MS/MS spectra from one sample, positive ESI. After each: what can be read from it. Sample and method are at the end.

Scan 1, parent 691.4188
- 413.2662[100%]
- 691.4154[40%] = C40H60NaO8+ precursor
- 301.1402[33%] = C16H22NaO4+
-> Ion formula probably C40H60NaO8+. Retention 204 s.

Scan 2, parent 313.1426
- 149.0229[100%] = C8H5O3+
- 91.0539[98%] = C7H7+
- 313.1407[60%] = C19H21O4+ precursor
- 205.0876[29%]
- 65.0458[5%]
- 295.2067[4%]
- 84.0803[3%]
- 238.1707[3%]
- 255.1309[2%]
-> Likely Benzyl butyl phthalate, CCCCOC(=O)c1ccccc1C(=O)OCc1ccccc1 or a close isomer (C19H20O4, [M+H]+). Retention 205 s.
Candidates for C19H20O4 [M+H]+, with the chance of each: Benzyl butyl phthalate, CCCCOC(=O)c1ccccc1C(=O)OCc1ccccc1: 45%; not listed: 55%

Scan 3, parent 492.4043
- 102.1279[100%] = C6H16N+
- 492.4023[73%] = C30H54NO4+ precursor
- 475.2786[3%]
- 60.0843[2%]
- 433.2779[2%]
- 101.1057[2%]
-> Ion formula probably C30H54NO4+. This scan alone may not settle the call. Retention 208 s.

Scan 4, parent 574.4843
- 557.4569[100%] = C36H61O4+ loss of NH3
- 279.1582[89%] = C16H23O4+
- 149.0223[39%] = C8H5O3+
- 205.0852[28%] = C12H13O3+
- 277.2145[25%] = C18H29O2+
- 539.4480[20%] = C36H59O3+ loss of H2O + NH3
- 279.2335[18%]
- 515.3018[7%]
- 460.3503[7%]
- 473.3683[6%]
-> Ion formula probably C36H64NO4+. Retention 208 s.

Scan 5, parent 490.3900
- 490.3872[100%] = C30H52NO4+ precursor
- 100.1121[36%] = C6H14N+
- 455.3398[6%]
- 377.1203[4%]
- 83.0841[3%]
- 455.3192[2%]
- 472.4328[1%]
-> C30H52NO4+; most likely C30H51NO4 as [M+H]+. No structure assigned. Retention 210 s.

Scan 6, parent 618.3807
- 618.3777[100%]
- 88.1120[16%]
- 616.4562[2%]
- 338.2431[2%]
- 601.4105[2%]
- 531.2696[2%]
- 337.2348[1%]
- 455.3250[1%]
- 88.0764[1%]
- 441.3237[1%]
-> Fragments with one fitting formula: 88.1120 C5H14N+. Formula candidates: C38H52NO6+, score 0.18. Retention 214 s.

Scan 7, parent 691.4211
- 413.2664[100%]
- 691.4144[44%] = C40H60NaO8+ precursor
- 301.1405[32%] = C16H22NaO4+
-> Ion formula probably C40H60NaO8+. This scan alone may not settle the call. Retention 217 s.

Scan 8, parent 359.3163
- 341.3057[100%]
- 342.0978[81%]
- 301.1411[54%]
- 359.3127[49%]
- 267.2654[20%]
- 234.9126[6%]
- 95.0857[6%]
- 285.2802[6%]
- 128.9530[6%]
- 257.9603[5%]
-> Probably MG 18:0, C21H42O4, as [M+H]+. Retention 218 s.

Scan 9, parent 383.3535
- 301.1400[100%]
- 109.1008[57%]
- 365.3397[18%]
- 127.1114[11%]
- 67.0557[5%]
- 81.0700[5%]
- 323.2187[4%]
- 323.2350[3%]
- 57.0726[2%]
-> Ion formula probably C24H47O3+. Retention 220 s.

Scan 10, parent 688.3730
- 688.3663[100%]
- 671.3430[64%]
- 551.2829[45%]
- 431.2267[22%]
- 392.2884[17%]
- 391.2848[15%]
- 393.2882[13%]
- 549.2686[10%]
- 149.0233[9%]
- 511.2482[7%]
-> Losses from the precursor: NH3 to 671.3430. Formula candidates: C41H49F3N3O3+, score 0.10. Retention 221 s.

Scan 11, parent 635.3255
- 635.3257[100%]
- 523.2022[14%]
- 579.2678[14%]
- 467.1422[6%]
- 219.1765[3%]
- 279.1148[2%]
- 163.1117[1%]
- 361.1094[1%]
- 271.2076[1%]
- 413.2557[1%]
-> Fragments with one fitting formula: 163.1117 C11H15O+. Retention 226 s.

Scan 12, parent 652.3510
- 635.3260[100%] = C34H53O7P2+ loss of NH3
- 652.3581[23%] = C34H56NO7P2+ precursor
- 579.2616[16%] = C30H45O7P2+ loss of C4H11N
- 523.2000[10%] = C26H37O7P2+
- 467.1366[3%]
- 219.1732[3%]
-> Ion formula probably C34H56NO7P2+. Retention 226 s.

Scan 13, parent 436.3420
- 436.3428[100%] = C26H46NO4+ precursor
- 391.2864[50%]
- 149.0226[44%] = C8H5O3+
- 167.0340[8%] = C8H7O4+
- 279.1603[8%] = C16H23O4+
- 261.1495[3%]
- 113.1338[2%]
- 377.1263[2%]
- 261.0444[1%]
- 71.0863[1%]
-> Ion formula probably C26H46NO4+. This spectrum alone may not be enough to confirm it. Retention 231 s.

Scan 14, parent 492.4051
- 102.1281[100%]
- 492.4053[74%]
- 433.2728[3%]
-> Ion formula probably C30H54NO4+. Retention 231 s.

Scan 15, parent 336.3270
- 336.3267[100%] = C22H42NO+ precursor
- 319.2991[37%] = C22H39O+ loss of NH3
- 301.2900[11%] = C22H37+ loss of H2O + NH3
- 135.1173[5%] = C10H15+
- 107.0887[5%]
- 301.1669[4%]
- 109.1006[4%] = C8H13+
- 216.9459[3%]
- 81.0714[3%]
- 133.0999[3%]
-> Ion formula probably C22H42NO+. Retention 233 s.

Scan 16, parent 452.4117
- 417.3741[100%] = C28H49O2+ loss of H2O + NH3
- 435.3839[74%] = C28H51O3+ loss of NH3
- 399.3686[7%]
- 389.3732[4%]
- 174.1490[3%]
- 291.2423[3%]
- 381.3612[2%]
- 277.2397[2%]
- 319.2552[2%]
- 153.1246[2%]
-> C28H54NO3+; most likely C28H50O3 as [M+NH4]+. No structure assigned. Retention 241 s.
Candidates for C28H50O3 [M+NH4]+, with the chance of each: 15-(5-nonylfuran-2-yl)pentadecanoic acid, CCCCCCCCCc1ccc(CCCCCCCCCCCCCCC(=O)O)o1: 40%; not listed: 60%

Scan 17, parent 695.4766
- 695.4771[100%] = C40H63N4O6+ precursor
- 219.1738[86%] = C15H23O+
- 678.4499[45%] = C40H60N3O6+ loss of NH3
- 580.5396[27%]
- 242.1138[7%] = C10H16N3O4+
- 460.2815[3%]
- 622.3708[2%]
- 635.3981[2%]
- 622.3945[2%]
-> Ion formula probably C40H63N4O6+. Retention 242 s.

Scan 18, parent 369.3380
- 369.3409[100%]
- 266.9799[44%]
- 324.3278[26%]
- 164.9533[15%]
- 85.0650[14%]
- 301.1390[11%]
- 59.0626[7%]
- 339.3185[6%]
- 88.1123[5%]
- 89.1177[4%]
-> Fragments with one fitting formula: 88.1123 C5H14N+, 85.0650 C5H9O+. Retention 244 s.

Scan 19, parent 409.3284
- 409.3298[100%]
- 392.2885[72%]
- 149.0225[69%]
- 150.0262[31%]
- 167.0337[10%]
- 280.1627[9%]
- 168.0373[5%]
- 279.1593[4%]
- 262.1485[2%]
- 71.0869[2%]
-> Ion formula probably C23H46NaO4+. Another ion of the same compound would help confirm this. Retention 245 s.

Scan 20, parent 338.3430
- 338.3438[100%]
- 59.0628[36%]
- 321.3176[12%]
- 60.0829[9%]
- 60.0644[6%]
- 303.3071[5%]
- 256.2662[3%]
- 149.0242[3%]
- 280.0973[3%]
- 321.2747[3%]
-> Unknown. Retention 246 s.

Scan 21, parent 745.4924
- 745.4915[100%] = C44H65N4O6+ precursor
- 219.1739[88%] = C15H23O+
- 728.4649[17%] = C44H62N3O6+ loss of NH3
- 163.1110[4%] = C11H15O+
- 672.4033[3%]
-> Tentatively CC(C)(C)c1cc(Cn2c(=O)n(Cc3cc(C(C)(C)C)c(O)c(C(C)(C)C)c3)c(=O)n(Cc3cc(C(C)(C)C)c(O)c(C(C)(C)C)c3)c2=O)ccc1O (C44H61N3O6, [M+NH4]+). Class: Benzene and substituted derivatives. Retention 253 s.
Candidates for C44H61N3O6 [M+NH4]+, with the chance of each: CC(C)(C)c1cc(Cn2c(=O)n(Cc3cc(C(C)(C)C)c(O)c(C(C)(C)C)c3)c(=O)n(Cc3cc(C(C)(C)C)c(O)c(C(C)(C)C)c3)c2=O)ccc1O: 67%; not listed: 33%

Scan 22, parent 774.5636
- 774.5647[100%] = C42H81NO9P+ precursor
- 756.5530[59%] = C42H79NO8P+ loss of H2O
- 184.0727[15%] = C5H15NO4P+
-> Probably PC 34:2;O, C42H80NO9P, as [M+H]+. Retention 268 s.

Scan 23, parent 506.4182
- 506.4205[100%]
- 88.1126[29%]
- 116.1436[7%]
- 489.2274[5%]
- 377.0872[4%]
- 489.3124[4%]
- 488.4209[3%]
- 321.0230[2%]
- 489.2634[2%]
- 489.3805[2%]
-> Fragments with one fitting formula: 116.1436 C7H18N+, 88.1126 C5H14N+. Formula candidates: C31H56NO4+, score 0.08. Retention 273 s.

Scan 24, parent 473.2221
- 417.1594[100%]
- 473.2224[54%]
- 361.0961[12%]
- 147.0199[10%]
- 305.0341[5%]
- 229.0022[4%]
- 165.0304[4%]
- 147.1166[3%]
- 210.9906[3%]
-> Losses from the precursor: C4H8 to 417.1594. Formula candidates: C23H39O6P2+, score 0.26. Retention 274 s.

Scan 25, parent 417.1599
- 417.1585[100%] = C19H31O6P2+ precursor
- 361.0962[13%] = C15H23O6P2+ loss of C4H8
- 335.1767[10%] = C19H28O3P+ loss of H3O3P
- 229.0029[7%] = C5H11O6P2+ (*OP1OCC2(COP(O)OC2)CO1)
- 147.1162[7%] = C11H15+
- 279.1142[7%] = C15H20O3P+
- 223.0515[5%] = C11H12O3P+
- 305.0331[5%] = C11H15O6P2+
- 271.2053[4%]
- 215.1425[4%] = C15H19O+
-> Likely CC(C)(C)c1ccc(OP2OCC3(COP(O)OC3)CO2)c(C(C)(C)C)c1 (C19H30O6P2, [M+H]+). Class: Benzene and substituted derivatives. Retention 277 s.
Candidates for C19H30O6P2 [M+H]+, with the chance of each: CC(C)(C)c1ccc(OP2OCC3(COP(O)OC3)CO2)c(C(C)(C)C)c1: 79%; not listed: 21%

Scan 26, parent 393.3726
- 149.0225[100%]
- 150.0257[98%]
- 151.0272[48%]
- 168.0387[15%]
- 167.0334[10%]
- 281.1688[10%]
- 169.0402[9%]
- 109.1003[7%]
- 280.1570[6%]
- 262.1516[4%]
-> Ion formula probably C26H49O2+. Another ion of the same compound would help confirm this. Much of the strong signal is not assigned to this ion. Retention 279 s.

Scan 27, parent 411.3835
- 411.3812[100%] = C26H51O3+ precursor
- 109.1007[36%] = C8H13+
- 127.1119[13%] = C8H15O+
- 393.3720[6%] = C26H49O2+ loss of H2O
- 393.3817[6%]
- 57.0756[5%]
- 67.0558[4%]
- 267.2606[4%]
- 149.0242[4%]
- 88.1099[3%]
-> Ion formula C26H51O3+; adduct and structure open. This scan alone may not settle the call. Retention 279 s.

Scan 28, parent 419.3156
- 419.3158[100%] = C26H43O4+ precursor
- 149.0226[51%] = C8H5O3+
- 275.1637[13%] = C17H23O3+
- 71.0865[12%]
- 127.1470[12%] = C9H19+
- 293.1720[11%]
- 85.1009[8%] = C6H13+
- 167.0326[6%] = C8H7O4+
- 57.0723[6%]
- 337.1826[4%]
-> Ion formula probably C26H43O4+. Another ion of the same compound would help confirm this. Retention 279 s.

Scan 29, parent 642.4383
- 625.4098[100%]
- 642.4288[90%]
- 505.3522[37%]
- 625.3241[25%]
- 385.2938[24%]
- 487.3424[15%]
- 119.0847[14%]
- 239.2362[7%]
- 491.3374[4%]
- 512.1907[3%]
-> Losses from the precursor: NH3 to 625.4098. Formula candidates: C38H60NO7+, score 0.76. The first would be C38H56O7 as [M+NH4]+. Under C38H60NO7+: assigned ions: 625.4098 C38H57O7+, 505.3522 C30H49O6+, 487.3424 C30H47O5+, 385.2938 C22H41O5+, 239.2362 C16H31O+, 119.0847 C9H11+. Retention 280 s.

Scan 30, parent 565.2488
- 565.2480[100%] = C29H43O7P2+ precursor
- 509.1859[69%] = C25H35O7P2+ loss of C4H8
- 453.1224[18%] = C21H27O7P2+
- 223.0517[14%] = C11H12O3P+
- 279.1145[10%] = C15H20O3P+
- 335.1756[7%]
- 271.2068[5%] = C19H27O+
- 397.0599[4%] = C17H19O7P2+
- 215.1411[3%]
- 241.0614[2%]
-> Ion formula probably C29H43O7P2+. Retention 284 s.

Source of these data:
Species: Homo sapiens
Study design: Serum from people with fatty liver disease (NAFLD/NASH) was collected at baseline and after 1 and 12 months of subcutaneous leptin treatment. The study asks how the serum metabolome changes during leptin administration.
Treatment: subcutaneous leptin
Time: 1 month
Clinical group: fatty liver disease (NAFLD)
Material: serum
Method: positive mode QTOF
Data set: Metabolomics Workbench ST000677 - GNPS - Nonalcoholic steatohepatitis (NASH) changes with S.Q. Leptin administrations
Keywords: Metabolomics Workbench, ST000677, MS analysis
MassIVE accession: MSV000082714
